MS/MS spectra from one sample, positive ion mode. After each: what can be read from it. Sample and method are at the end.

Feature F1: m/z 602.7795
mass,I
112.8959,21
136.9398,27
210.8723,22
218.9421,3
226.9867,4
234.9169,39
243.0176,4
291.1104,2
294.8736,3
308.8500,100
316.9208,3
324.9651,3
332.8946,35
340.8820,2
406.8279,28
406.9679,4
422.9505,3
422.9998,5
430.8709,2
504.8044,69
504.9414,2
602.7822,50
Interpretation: Reads as inorganic or metal-containing ion. Confidence 0.80. It comes off at 25 s.

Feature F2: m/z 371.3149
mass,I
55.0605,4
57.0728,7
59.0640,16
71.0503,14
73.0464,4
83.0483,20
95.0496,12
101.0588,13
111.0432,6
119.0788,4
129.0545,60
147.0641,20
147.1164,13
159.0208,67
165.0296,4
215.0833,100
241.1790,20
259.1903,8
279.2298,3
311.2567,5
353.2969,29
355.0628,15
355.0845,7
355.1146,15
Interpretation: Ion formula probably C22H43O4+. It comes off at 76 s.

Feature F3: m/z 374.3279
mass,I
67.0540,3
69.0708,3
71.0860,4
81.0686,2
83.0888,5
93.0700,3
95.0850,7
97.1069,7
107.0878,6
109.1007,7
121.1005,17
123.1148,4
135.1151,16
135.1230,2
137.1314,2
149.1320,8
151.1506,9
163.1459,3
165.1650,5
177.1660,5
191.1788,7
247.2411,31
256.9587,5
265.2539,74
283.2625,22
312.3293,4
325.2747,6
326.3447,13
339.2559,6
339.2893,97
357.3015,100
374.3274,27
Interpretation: Probably MG 18:1, C21H40O4, as [M+NH4]+. Confidence 0.89. It comes off at 178 s.
Peak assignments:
- 95.0850 C7H11+
- 109.1007 C8H13+
- 121.1005 C9H13+
- 149.1320 C11H17+
- 165.1650 C12H21+
- 191.1788 C14H23+
- 247.2411 C18H31+
- 265.2539 C18H33O+
- 283.2625 C18H35O2+ loss of C3H9NO2
- 325.2747 C20H37O3+ loss of CH7NO
- 339.2893 C21H39O3+ loss of H2O + NH3
- 357.3015 C21H41O4+ loss of NH3
- 374.3274 C21H44NO4+ (precursor)

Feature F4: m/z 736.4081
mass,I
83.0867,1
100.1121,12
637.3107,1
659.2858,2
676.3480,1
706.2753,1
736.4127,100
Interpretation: Fragments with one fitting formula: 100.1121 C6H14N+, 83.0867 C6H11+. No formula scored well. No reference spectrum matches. It comes off at 167 s.

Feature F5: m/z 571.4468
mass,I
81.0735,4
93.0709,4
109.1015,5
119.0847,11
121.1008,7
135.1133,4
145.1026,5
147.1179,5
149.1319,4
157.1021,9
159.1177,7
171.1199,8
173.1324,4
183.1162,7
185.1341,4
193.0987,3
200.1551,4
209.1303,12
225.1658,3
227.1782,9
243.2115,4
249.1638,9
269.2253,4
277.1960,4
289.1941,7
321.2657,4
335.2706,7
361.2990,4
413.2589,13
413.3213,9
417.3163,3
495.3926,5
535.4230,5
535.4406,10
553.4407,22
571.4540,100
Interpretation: Mass differences fit 2 H2O to 535.4230. Fragments with one fitting formula: 173.1324 C13H17+, 159.1177 C12H15+, 157.1021 C12H13+, 147.1179 C11H15+, 121.1008 C9H13+, 109.1015 C8H13+, 93.0709 C7H9+. No formula scored well. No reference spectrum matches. It comes off at 347 s.

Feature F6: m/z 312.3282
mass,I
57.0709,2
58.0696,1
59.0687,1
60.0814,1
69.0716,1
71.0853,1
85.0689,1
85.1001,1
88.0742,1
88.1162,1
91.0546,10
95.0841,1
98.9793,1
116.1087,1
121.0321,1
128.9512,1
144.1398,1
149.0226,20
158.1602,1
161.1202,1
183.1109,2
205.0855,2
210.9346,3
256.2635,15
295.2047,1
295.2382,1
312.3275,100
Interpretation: Ion formula probably C20H42NO+. It comes off at 226 s.

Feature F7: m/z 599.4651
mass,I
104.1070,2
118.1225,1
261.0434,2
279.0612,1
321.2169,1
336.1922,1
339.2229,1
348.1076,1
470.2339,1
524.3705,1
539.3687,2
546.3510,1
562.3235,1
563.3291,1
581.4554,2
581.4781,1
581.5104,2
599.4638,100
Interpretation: Mass differences fit H2O to 581.4554. Fragments with one fitting formula: 118.1225 C6H16NO+, 104.1070 C5H14NO+. Commonly read as 104.1070 (choline), though other structures fit. No formula scored well. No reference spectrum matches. It comes off at 144 s.

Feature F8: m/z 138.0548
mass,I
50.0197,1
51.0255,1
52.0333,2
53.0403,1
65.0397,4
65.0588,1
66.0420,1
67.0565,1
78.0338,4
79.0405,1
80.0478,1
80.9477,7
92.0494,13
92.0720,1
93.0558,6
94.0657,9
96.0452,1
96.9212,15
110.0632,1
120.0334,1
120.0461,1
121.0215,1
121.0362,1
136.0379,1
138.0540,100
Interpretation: Composition C7H8NO2+; not identified further. Confidence 1.00. It comes off at 22 s.
Peak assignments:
- 65.0397 C5H5+ loss of C2H3NO2
- 78.0338 C5H4N+ loss of C2H4O2
- 92.0494 C6H6N+ loss of CH2O2
- 94.0657 C6H8N+ loss of CO2
- 96.0452 C5H6NO+ loss of C2H2O
- 138.0540 C7H8NO2+ (precursor)

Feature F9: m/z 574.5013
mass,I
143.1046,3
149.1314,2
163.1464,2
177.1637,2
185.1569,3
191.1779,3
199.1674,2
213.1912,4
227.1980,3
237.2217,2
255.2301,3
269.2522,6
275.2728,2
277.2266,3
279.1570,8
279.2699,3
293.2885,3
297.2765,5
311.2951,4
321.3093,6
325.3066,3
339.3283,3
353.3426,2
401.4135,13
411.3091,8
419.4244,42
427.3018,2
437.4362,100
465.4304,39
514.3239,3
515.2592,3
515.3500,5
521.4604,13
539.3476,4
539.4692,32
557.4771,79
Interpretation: Mass differences fit NH3 to 557.4771. Candidate ion formulas, none certain: C33H68NO6+ (62% of fragment height). Top candidate: [M+NH4]+ of C33H64O6. Assuming C33H68NO6+: main product ions: 557.4771 C33H65O6+, 539.4692 C33H63O5+, 521.4604 C33H61O4+, 465.4304 C30H57O3+, 437.4362 C29H57O2+, 311.2951 C20H39O2+, 297.2765 C19H37O2+. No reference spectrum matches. It comes off at 257 s.

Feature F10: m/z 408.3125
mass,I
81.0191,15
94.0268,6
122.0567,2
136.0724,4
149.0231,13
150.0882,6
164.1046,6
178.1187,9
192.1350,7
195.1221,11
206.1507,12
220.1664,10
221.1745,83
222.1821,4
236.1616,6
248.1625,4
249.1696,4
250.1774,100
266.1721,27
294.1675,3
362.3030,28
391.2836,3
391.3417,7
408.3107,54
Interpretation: Ion formula probably C24H42NO4+. This scan alone may not settle the call. Confidence 0.73. It comes off at 200 s.
Peak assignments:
- 81.0191 CH5O4+
- 149.0231 C8H5O3+
- 221.1745 C11H25O4+
- 248.1625 C15H22NO2+
- 362.3030 C23H40NO2+ loss of CH2O2
- 408.3107 C24H42NO4+ (precursor)

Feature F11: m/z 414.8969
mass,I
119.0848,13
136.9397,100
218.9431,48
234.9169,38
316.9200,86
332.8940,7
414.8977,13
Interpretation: Reads as inorganic or metal-containing ion. Confidence 0.80. It comes off at 28 s.

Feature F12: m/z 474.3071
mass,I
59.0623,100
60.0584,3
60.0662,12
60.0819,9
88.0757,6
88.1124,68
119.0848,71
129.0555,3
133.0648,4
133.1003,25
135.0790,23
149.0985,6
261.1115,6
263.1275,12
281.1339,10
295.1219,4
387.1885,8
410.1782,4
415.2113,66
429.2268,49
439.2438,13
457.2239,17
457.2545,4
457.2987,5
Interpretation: Fragments with one fitting formula: 88.1124 C5H14N+, 88.0757 C4H10NO+, 60.0819 C3H10N+. No formula scored well. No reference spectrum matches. It comes off at 49 s.

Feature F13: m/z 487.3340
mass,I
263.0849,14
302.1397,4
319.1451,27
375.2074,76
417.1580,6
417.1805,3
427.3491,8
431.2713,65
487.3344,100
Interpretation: Mass differences fit C4H8 to 431.2713. Candidate ion formulas, none certain: C30H48O3P+ (80% of fragment height); C32H43N2O2+ (78% of fragment height). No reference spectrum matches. It comes off at 302 s.

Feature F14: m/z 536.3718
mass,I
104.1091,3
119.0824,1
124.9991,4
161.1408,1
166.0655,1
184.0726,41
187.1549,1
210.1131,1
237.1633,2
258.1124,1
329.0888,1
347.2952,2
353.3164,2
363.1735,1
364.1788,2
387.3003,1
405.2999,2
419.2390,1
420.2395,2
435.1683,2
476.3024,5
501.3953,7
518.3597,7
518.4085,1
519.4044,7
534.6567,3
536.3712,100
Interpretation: C27H55NO7P+; most likely C27H54NO7P as [M+H]+. No structure assigned. Class: Glycerophospholipids. Confidence 0.86. It comes off at 136 s.
Peak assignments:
- 124.9991 C2H6O4P+
- 184.0726 C5H15NO4P+
- 405.2999 C25H41O4+
- 518.3597 C27H53NO6P+ loss of H2O
- 536.3712 C27H55NO7P+ (precursor)

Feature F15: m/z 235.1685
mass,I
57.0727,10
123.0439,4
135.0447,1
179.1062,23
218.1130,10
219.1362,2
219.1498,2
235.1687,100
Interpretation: Tentatively 3,5-Ditert-butyl-4-hydroxybenzaldehyde, CC(C)(C)c1cc(C=O)cc(C(C)(C)C)c1O or a related isomer (C15H22O2, [M+H]+). Confidence 0.55. It comes off at 309 s.
Peak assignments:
- 123.0439 C7H7O2+
- 135.0447 C8H7O2+
- 179.1062 C11H15O2+ loss of C4H8
- 219.1362 C14H19O2+ loss of CH4
- 235.1687 C15H23O2+ (precursor)
Possible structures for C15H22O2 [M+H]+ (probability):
- 3,5-Ditert-butyl-4-hydroxybenzaldehyde, CC(C)(C)c1cc(C=O)cc(C(C)(C)C)c1O (43%)
- 3,5-Di-tert-butylsalicylaldehyde, CC(C)(C)c1cc(C=O)c(O)c(C(C)(C)C)c1 (6%)
- none of these (51%)

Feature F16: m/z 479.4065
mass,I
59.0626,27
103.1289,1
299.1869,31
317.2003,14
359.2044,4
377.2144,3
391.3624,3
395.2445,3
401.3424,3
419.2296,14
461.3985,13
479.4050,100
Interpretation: Composition C25H55N2O6+; not identified further. This ion alone may not settle the call. It comes off at 130 s.

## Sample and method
Organism or sample type: Homo sapiens
Preparation in this study: Serum lipid extraction.
Sample: method: LC-QTOF positive mode; material: serum; clinical group: secondary progressive multiple sclerosis
Title: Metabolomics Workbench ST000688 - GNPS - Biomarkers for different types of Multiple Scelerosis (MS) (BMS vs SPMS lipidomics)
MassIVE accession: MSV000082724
